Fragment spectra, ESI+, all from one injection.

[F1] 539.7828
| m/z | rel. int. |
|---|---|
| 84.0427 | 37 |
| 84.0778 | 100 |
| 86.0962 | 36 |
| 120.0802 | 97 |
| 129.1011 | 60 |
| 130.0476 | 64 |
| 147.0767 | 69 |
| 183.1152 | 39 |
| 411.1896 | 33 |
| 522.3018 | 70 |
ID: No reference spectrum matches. No confident formula. By mass alone: 120.0802 C8H10N+, 86.0962 C5H12N+. Commonly read as 120.0802 (phenylalanine immonium), 86.0962 (leucine or isoleucine immonium), though other structures fit. Observed at 149 s.

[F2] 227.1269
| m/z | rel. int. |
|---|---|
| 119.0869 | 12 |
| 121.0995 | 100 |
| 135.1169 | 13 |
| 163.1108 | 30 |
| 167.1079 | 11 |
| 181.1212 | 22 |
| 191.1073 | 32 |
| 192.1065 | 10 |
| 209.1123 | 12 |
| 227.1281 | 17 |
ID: Composition C12H19O4+; not identified further. This scan alone may not settle the call. Observed at 151 s.

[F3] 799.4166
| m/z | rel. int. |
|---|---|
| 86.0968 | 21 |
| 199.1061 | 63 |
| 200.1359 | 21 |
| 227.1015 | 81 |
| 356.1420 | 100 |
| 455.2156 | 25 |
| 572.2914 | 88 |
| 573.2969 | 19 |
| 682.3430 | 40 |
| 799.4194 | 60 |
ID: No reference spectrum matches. No confident formula. By mass alone: 86.0968 C5H12N+. Commonly read as 86.0968 (leucine or isoleucine immonium), though other structures fit. Observed at 153 s.

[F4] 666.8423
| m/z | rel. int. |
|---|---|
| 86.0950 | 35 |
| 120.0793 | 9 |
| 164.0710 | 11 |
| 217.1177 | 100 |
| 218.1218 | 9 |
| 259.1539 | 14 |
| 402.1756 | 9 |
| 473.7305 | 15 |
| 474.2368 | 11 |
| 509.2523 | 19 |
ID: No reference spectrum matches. No confident formula. By mass alone: 120.0793 C8H10N+. Observed at 157 s.

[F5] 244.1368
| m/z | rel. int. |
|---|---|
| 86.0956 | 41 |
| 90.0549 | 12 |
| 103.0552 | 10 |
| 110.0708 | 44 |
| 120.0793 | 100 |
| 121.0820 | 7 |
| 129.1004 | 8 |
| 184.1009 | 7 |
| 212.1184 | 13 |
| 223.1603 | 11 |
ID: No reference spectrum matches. No confident formula. By mass alone: 90.0549 C3H8NO2+, 86.0956 C5H12N+. Commonly read as 86.0956 (leucine or isoleucine immonium), though other structures fit. Observed at 143 s.

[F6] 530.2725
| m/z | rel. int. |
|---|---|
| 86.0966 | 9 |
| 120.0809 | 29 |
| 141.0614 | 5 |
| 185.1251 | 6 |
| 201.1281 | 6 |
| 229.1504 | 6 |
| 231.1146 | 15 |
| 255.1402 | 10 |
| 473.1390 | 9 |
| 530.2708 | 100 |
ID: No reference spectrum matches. No confident formula. By mass alone: 120.0809 C8H10N+, 86.0966 C5H12N+. Commonly read as 120.0809 (phenylalanine immonium), 86.0966 (leucine or isoleucine immonium), though other structures fit. Observed at 145 s.

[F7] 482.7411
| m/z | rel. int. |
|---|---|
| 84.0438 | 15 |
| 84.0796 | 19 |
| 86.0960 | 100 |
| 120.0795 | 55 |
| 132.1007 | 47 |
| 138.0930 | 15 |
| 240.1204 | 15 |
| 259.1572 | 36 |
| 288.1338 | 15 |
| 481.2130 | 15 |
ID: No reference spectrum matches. No confident formula. By mass alone: 120.0795 C8H10N+, 86.0960 C5H12N+, 84.0796 C5H10N+, 84.0438 C4H6NO+. Commonly read as 120.0795 (phenylalanine immonium), 86.0960 (leucine or isoleucine immonium), 84.0796 (lysine or pipecolate immonium), though other structures fit. Observed at 155 s.

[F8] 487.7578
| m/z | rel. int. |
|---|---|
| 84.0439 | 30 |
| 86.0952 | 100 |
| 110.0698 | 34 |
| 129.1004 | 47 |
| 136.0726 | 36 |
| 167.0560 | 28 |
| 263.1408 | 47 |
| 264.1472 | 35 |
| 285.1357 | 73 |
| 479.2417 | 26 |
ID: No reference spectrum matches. No confident formula. By mass alone: 110.0698 C5H8N3+, 86.0952 C5H12N+, 84.0439 C4H6NO+. Commonly read as 110.0698 (histidine immonium), 86.0952 (leucine or isoleucine immonium), 84.0439 (glutamate or glutamine fragment), though other structures fit. Observed at 143 s.

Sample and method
Species: Homo sapiens
Instrument: maXis
Clinical group: healthy
Material: feces
Method: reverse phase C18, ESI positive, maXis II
Extract: methanol-water (1:1)
Dataset: twin study
Keywords: fecal, NAFLD, twins
